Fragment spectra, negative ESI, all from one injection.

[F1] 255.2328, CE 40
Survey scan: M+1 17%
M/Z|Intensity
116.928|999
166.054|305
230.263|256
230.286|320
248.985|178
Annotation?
Composition C16H31O2-; not identified further. Much of the strong signal is not assigned to this ion. RT 3.3 min.

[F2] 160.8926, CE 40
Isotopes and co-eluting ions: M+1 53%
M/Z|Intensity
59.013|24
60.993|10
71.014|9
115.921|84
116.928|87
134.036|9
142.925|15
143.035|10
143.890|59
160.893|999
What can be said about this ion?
Likely inorganic or metal-containing ion. A better scan would help confirm this. RT 3.3 min.

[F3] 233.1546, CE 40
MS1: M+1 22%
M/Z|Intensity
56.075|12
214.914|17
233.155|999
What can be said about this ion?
Composition C15H21O2-; not identified further. A better scan would help confirm this. RT 3.3 min.

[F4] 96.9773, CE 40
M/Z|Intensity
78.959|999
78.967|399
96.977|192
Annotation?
Likely inorganic or metal-containing ion. A better scan would help confirm this. The spectrum may be mixed. RT 3.3 min.

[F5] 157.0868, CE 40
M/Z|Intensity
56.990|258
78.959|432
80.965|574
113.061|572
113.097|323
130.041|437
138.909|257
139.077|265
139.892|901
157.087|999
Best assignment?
Ion C8H13O3-, likely [M-H]- of C8H14O3; structure open. The spectrum may be mixed. RT 3.3 min.

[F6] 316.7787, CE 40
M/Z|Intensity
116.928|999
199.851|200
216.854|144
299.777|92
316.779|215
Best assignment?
Likely inorganic or metal-containing ion. RT 3.3 min.

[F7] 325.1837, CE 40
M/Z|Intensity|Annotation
183.012|387|C8H7O3S-
184.019|42|
197.028|63|C9H9O3S-
212.106|27|
230.917|61|
243.194|26|
296.046|26|
325.184|999|C18H29O3S- precursor
Which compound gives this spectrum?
Ion C18H29O3S-, likely [M-H]- of C18H30O3S; structure open. Likely class: Benzene and substituted derivatives. A better scan would help confirm this. RT 3.3 min.
Candidates for C18H30O3S [M-H]-, with the chance of each: Dodecylbenzenesulfonic acid, CCCCCCCCCCCCc1ccc(S(=O)(=O)O)cc1: 0.43; 4-dodecan-3-ylbenzenesulfonic acid, CCCCCCCCCC(CC)c1ccc(S(=O)(=O)O)cc1: 0.14; 4-dodecan-2-ylbenzenesulfonic acid, CCCCCCCCCCC(C)c1ccc(S(=O)(=O)O)cc1: 0.04; 3-dodecylbenzenesulfonic acid, CCCCCCCCCCCCc1cccc(S(=O)(=O)O)c1: 0.03; none of these: 0.36

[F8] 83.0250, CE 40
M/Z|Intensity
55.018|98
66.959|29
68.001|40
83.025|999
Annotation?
Ion C3H3N2O-, likely [M-H]- of C3H4N2O; structure open. RT 3.3 min.

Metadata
MS platform: Thermo Q Exactive HF-X Orbitrap
Preparation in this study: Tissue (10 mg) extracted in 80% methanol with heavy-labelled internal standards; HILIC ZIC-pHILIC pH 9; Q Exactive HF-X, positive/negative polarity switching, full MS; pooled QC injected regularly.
Method: data-dependent MS/MS, negative mode
Run type: pooled QC
This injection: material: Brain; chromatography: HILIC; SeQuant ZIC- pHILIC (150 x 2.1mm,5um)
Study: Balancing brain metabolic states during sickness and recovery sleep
